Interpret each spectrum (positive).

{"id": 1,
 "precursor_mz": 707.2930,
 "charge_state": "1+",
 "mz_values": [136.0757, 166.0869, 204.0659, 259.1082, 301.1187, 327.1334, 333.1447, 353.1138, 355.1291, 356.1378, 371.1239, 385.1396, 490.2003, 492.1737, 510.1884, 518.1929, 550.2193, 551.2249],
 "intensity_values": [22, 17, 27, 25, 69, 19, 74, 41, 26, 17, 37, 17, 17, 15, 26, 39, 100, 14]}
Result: Tentative composition C36H43N4O11+. A better scan would help confirm this. (p = 0.78). Retention time: 182 s.
Peak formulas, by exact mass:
- 550.2193 C29H32N3O8+
- 518.1929 C28H28N3O7+
- 510.1884 C26H28N3O8+
- 492.1737 C23H28N2O10+•
- 490.2003 C29H30O7+•
- 385.1396 C20H21N2O6+
- 371.1239 C19H19N2O6+
- 356.1378 C19H20N2O5+•
- 355.1291 C19H19N2O5+
- 353.1138 C19H17N2O5+
- 333.1447 C17H21N2O5+
- 327.1334 C18H19N2O4+
- 301.1187 C16H17N2O4+
- 259.1082 C14H15N2O3+
- 204.0659 C11H10NO3+
- 166.0869 C9H12NO2+
- 136.0757 C8H10NO+

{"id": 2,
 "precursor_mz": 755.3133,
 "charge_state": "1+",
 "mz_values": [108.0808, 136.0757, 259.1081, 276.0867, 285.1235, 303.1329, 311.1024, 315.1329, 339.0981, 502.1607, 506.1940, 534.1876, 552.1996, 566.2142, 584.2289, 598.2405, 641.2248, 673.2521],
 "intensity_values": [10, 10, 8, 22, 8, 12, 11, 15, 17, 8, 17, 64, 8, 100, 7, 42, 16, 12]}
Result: Small ions: 136.0757 C8H10NO+, 108.0808 C7H10N+. No confident formula. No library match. Retention time: 184 s.

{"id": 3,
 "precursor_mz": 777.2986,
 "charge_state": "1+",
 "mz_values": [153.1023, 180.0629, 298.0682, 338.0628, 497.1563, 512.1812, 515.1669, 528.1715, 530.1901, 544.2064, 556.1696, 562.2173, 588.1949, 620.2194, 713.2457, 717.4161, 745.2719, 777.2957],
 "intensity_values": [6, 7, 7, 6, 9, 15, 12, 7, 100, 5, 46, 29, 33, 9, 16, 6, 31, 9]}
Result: Neutral losses: CH4O to 745.2719. Small ions: 153.1023 C8H13N2O+. No confident formula. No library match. Retention time: 185 s.

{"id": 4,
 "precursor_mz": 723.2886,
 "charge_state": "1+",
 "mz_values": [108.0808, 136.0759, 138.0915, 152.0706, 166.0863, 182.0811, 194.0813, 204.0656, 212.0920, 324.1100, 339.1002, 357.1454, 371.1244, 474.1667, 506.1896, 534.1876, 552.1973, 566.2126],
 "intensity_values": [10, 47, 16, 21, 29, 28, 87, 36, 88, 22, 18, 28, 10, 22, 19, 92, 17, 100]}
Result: Small ions: 152.0706 C8H10NO2+, 138.0915 C8H12NO+, 136.0759 C8H10NO+, 108.0808 C7H10N+. Often a marker: 136.0759 (tyrosine immonium); isomers are possible. Ranked ion formulas (unconfirmed): C36H43N4O12+ (100% of fragment height). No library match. Retention time: 186 s.

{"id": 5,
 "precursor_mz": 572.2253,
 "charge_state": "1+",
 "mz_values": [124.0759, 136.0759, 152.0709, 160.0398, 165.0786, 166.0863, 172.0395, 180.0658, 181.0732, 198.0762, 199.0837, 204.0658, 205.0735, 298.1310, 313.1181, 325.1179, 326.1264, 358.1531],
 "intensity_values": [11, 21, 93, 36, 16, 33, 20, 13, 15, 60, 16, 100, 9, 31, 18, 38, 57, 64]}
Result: Tentative composition C28H34N3O10+. This ion alone may not settle the call. (p = 0.65). Retention time: 187 s.
Peak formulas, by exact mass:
- 358.1531 C19H22N2O5+•
- 326.1264 C18H18N2O4+•
- 325.1179 C18H17N2O4+
- 313.1181 C17H17N2O4+
- 298.1310 C17H18N2O3+•
- 204.0658 C11H10NO3+
- 199.0837 C9H13NO4+•
- 198.0762 C9H12NO4+
- 181.0732 C9H11NO3+•
- 180.0658 C9H10NO3+
- 172.0395 C10H6NO2+
- 166.0863 C9H12NO2+
- 165.0786 C9H11NO2+•
- 160.0398 C9H6NO2+
- 152.0709 C8H10NO2+
- 136.0759 C8H10NO+
- 124.0759 C7H10NO+

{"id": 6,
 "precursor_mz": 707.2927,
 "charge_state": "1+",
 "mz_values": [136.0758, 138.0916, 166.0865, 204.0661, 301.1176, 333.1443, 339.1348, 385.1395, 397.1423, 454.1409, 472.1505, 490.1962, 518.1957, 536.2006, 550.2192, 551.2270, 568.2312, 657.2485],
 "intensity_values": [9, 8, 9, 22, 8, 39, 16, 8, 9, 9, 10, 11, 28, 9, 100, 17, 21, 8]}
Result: Likely formula C36H42N4O11 ([M+H]+, ion C36H43N4O11+). (p = 0.73). Retention time: 187 s.
Peak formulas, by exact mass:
- 551.2270 C31H35O9+
- 550.2192 C29H32N3O8+
- 518.1957 C33H28NO5+
- 490.1962 C27H28N3O6+
- 472.1505 C26H22N3O6+
- 454.1409 C26H20N3O5+
- 385.1395 C20H21N2O6+
- 339.1348 C19H19N2O4+
- 333.1443 C17H21N2O5+
- 301.1176 C16H17N2O4+
- 204.0661 C11H10NO3+
- 166.0865 C9H12NO2+
- 138.0916 C8H12NO+
- 136.0758 C8H10NO+

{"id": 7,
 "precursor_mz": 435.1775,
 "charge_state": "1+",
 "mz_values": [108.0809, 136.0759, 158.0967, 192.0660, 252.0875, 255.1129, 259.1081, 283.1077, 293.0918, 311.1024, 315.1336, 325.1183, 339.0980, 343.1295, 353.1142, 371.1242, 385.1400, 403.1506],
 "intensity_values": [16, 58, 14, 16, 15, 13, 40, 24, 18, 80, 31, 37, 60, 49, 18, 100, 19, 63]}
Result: Likely formula C21H26N2O8 ([M+H]+, ion C21H27N2O8+). (p = 0.81). Retention time: 187 s.
Peak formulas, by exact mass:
- 403.1506 C20H23N2O7+ loss of CH4O
- 385.1400 C20H21N2O6+ loss of CH6O2
- 371.1242 C19H19N2O6+ loss of C2H8O2
- 353.1142 C19H17N2O5+ loss of C2H10O3
- 343.1295 C18H19N2O5+ loss of C3H8O3
- 339.0980 C18H15N2O5+ loss of C3H12O3
- 325.1183 C18H17N2O4+
- 315.1336 C17H19N2O4+
- 283.1077 C16H15N2O3+
- 259.1081 C14H15N2O3+
- 255.1129 C15H15N2O2+
- 252.0875 C12H14NO5+
- 192.0660 C10H10NO3+
- 158.0967 C11H12N+
- 136.0759 C8H10NO+
- 108.0809 C7H10N+

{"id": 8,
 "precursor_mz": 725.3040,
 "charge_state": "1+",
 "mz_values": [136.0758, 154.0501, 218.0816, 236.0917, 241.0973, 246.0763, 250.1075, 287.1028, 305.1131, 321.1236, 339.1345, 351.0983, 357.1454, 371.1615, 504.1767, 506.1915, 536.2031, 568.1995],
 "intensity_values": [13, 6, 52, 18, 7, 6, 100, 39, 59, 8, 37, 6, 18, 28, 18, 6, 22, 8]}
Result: Tentative composition C36H45N4O12+. This ion alone may not settle the call. (p = 0.78). Retention time: 189 s.
Peak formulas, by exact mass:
- 536.2031 C28H30N3O8+
- 506.1915 C27H28N3O7+
- 504.1767 C27H26N3O7+
- 371.1615 C20H23N2O5+
- 357.1454 C19H21N2O5+
- 351.0983 C19H15N2O5+
- 339.1345 C19H19N2O4+
- 321.1236 C19H17N2O3+
- 305.1131 C15H17N2O5+
- 287.1028 C15H15N2O4+
- 250.1075 C13H16NO4+
- 246.0763 C13H12NO4+
- 241.0973 C14H13N2O2+
- 236.0917 C12H14NO4+
- 218.0816 C12H12NO3+
- 154.0501 C7H8NO3+
- 136.0758 C8H10NO+

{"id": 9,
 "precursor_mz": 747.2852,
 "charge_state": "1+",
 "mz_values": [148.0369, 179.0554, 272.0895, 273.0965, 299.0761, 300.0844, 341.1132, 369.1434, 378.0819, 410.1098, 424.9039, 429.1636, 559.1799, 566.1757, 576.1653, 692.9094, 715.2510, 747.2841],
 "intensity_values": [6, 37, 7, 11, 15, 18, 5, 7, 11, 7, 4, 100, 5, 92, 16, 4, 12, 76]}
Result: Tentative composition C37H47O16+. This ion alone may not settle the call. Retention time: 189 s.

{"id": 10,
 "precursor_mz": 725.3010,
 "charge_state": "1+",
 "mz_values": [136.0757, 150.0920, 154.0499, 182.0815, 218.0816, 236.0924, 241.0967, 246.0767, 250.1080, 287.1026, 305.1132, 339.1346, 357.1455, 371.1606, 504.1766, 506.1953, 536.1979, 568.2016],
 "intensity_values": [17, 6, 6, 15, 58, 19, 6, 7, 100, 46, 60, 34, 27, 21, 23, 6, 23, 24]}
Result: Small ions: 154.0499 C7H8NO3+, 150.0920 C9H12NO+, 136.0757 C8H10NO+. Often a marker: 136.0757 (tyrosine immonium); isomers are possible. No confident formula. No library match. Retention time: 190 s.

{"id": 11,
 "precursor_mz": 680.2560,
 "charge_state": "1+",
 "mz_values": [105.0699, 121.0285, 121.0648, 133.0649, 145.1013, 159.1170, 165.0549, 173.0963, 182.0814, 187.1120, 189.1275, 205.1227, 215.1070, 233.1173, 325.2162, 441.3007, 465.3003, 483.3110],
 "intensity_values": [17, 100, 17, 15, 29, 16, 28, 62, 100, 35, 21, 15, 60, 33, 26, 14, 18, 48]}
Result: Ranked ion formulas (unconfirmed): C32H42NO15+ (94% of fragment height). If right, neutral C32H38O15, [M+NH4]+. If C32H42NO15+: peaks explained: 325.2162 C22H29O2+, 233.1173 C14H17O3+, 215.1070 C14H15O2+, 205.1227 C13H17O2+, 189.1275 C13H17O+, 187.1120 C13H15O+, 182.0814 C9H12NO3+, 173.0963 C12H13O+, 165.0549 C9H9O3+, 159.1170 C12H15+, 145.1013 C11H13+, 133.0649 C9H9O+, 121.0648 C8H9O+, 121.0285 C7H5O2+, 105.0699 C8H9+. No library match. Retention time: 191 s.

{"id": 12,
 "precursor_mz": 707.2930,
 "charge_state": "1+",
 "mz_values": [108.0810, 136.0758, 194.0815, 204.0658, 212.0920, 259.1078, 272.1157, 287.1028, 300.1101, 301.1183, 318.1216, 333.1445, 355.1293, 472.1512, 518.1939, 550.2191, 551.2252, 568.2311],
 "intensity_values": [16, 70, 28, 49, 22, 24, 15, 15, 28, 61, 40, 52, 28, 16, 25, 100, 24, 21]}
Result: Likely formula C36H42N4O11 ([M+H]+, ion C36H43N4O11+). A better scan would help confirm this. (p = 0.71). Retention time: 193 s.
Peak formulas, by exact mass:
- 550.2191 C29H32N3O8+
- 472.1512 C26H22N3O6+
- 355.1293 C19H19N2O5+
- 333.1445 C17H21N2O5+
- 318.1216 C16H18N2O5+•
- 301.1183 C16H17N2O4+
- 300.1101 C16H16N2O4+•
- 287.1028 C15H15N2O4+
- 272.1157 C15H16N2O3+•
- 259.1078 C14H15N2O3+
- 212.0920 C10H14NO4+
- 204.0658 C11H10NO3+
- 194.0815 C10H12NO3+
- 136.0758 C8H10NO+
- 108.0810 C7H10N+

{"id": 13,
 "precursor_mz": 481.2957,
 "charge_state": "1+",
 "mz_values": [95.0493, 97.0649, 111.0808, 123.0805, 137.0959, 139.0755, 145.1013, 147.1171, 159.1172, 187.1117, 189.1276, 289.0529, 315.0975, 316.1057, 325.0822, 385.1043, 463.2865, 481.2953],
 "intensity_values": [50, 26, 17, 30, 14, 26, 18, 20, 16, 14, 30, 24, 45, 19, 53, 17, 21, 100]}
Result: Composition C30H41O5+; not identified further. (p = 0.97). Retention time: 193 s.
Peak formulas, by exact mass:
- 481.2953 C30H41O5+ precursor
- 463.2865 C30H39O4+ loss of H2O
- 189.1276 C13H17O+
- 187.1117 C13H15O+
- 159.1172 C12H15+
- 147.1171 C11H15+
- 145.1013 C11H13+
- 139.0755 C8H11O2+
- 137.0959 C9H13O+
- 123.0805 C8H11O+
- 111.0808 C7H11O+
- 97.0649 C6H9O+
- 95.0493 C6H7O+

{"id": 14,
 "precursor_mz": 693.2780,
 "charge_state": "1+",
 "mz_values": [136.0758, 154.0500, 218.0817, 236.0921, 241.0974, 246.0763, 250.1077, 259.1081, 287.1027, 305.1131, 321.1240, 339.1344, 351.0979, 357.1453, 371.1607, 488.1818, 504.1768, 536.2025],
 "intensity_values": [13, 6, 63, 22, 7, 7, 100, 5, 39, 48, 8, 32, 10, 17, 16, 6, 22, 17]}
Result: Tentative composition C35H41N4O11+. This ion alone may not settle the call. (p = 0.53). Retention time: 196 s.
Peak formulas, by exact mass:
- 536.2025 C28H30N3O8+
- 504.1768 C27H26N3O7+
- 488.1818 C27H26N3O6+
- 371.1607 C20H23N2O5+
- 357.1453 C19H21N2O5+
- 351.0979 C19H15N2O5+
- 339.1344 C19H19N2O4+
- 321.1240 C19H17N2O3+
- 305.1131 C15H17N2O5+
- 287.1027 C15H15N2O4+
- 259.1081 C14H15N2O3+
- 250.1077 C13H16NO4+
- 246.0763 C13H12NO4+
- 241.0974 C14H13N2O2+
- 236.0921 C12H14NO4+
- 218.0817 C12H12NO3+
- 154.0500 C7H8NO3+
- 136.0758 C8H10NO+

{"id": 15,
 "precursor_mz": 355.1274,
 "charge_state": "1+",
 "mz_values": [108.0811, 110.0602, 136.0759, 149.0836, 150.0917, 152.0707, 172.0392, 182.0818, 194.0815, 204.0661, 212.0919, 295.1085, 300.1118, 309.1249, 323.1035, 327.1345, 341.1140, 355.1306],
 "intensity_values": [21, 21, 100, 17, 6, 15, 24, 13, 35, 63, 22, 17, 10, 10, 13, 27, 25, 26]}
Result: Small ions: 152.0707 C8H10NO2+, 150.0917 C9H12NO+, 136.0759 C8H10NO+, 110.0602 C6H8NO+, 108.0811 C7H10N+. Often a marker: 136.0759 (tyrosine immonium); isomers are possible. No confident formula. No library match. Retention time: 196 s.

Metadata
Organism or sample type: Cucumis melo
Acquired on: Q Exactive
Study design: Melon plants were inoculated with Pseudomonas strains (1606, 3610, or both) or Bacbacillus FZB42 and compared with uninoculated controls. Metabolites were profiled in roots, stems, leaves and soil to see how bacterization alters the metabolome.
Treatment: Pseudomonas 3610
Material: leaf 6
Project: bacterized plants
MassIVE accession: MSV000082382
